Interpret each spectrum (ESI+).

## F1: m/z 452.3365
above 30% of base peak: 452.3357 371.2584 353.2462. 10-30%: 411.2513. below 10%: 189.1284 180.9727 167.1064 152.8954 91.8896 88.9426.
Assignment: Tentative composition C26H46NO5+. RT 302 s.

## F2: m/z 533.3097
above 30% of base peak: 355.2631 [C24H35O2+] 143.0340 [C6H7O4+]. 10-30%: 373.2746 [C24H37O3+] 372.2646 371.2579 [C24H35O3+] 354.2562 [C24H34O2+•] 353.2482 [C24H33O2+] 271.2058 [C19H27O+]. below 10%: 497.2891 [C30H41O6+ (loss of 2 H2O)] 337.2521 [C24H33O+] 335.2367 [C24H31O+] 319.2409 259.1699 [C17H23O2+] 253.1949 [C19H25+] 247.1689 [C16H23O2+] 245.1546 [C16H21O2+] 227.1431 [C16H19O+] 213.1637 [C16H21+] 199.1485 [C15H19+] 159.1168 [C12H15+] 145.1017 [C11H13+] 95.0860 [C7H11+].
Assignment: Likely CC(CCC(=O)Oc1coc(CO)cc1=O)C1CCC2C3C(O)CC4CC(O)CCC4(C)C3CC(O)C12C or a close isomer (C30H44O8, [M+H]+). Class: Steroids and steroid derivatives. RT 303 s.
Candidates for C30H44O8 [M+H]+, with the chance of each: CC(CCC(=O)Oc1coc(CO)cc1=O)C1CCC2C3C(O)CC4CC(O)CCC4(C)C3CC(O)C12C (39%); CC(CCC(=O)OCc1cc(=O)c(O)co1)C1CCC2C3C(O)CC4CC(O)CCC4(C)C3CC(O)C12C (5%); something else (56%)

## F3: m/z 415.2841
above 30% of base peak: 415.2827 [C26H39O4+ precursor] 397.2724 379.2616 374.2776 361.2515 356.2677 261.1847 [C17H25O2+] 247.1693 [C16H23O2+] 211.1481 [C16H19+]. 10-30%: 273.1842 255.1751 [C18H23O+] 201.1274 [C14H17O+] 159.1173 [C12H15+] 149.0963 [C10H13O+] 147.1170 [C11H15+] 145.1012 [C11H13+] 133.1015 [C10H13+] 121.1015 [C9H13+] 119.0857 [C9H11+] 105.0702 [C8H9+] 95.0860 [C7H11+] 81.0704 [C6H9+].
Assignment: Composition C26H39O4+; not identified further. Class: Steroids and steroid derivatives. RT 304 s.

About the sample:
Organism or sample type: Mus musculus
Instrument: Q Exactive
Preparation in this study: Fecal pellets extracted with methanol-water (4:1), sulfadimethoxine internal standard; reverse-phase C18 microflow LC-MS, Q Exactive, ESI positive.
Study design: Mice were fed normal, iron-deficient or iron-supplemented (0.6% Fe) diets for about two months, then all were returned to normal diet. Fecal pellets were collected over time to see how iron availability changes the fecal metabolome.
Sample metadata: diet phase: returned to normal diet; material: feces; method: C18 reverse phase, ESI positive, Q Exactive, microflow; extract: methanol-water (4:1); treatment: iron-deficient diet; time: day 33; health: healthy
Data set: 09182020 Mouse diet study microflow
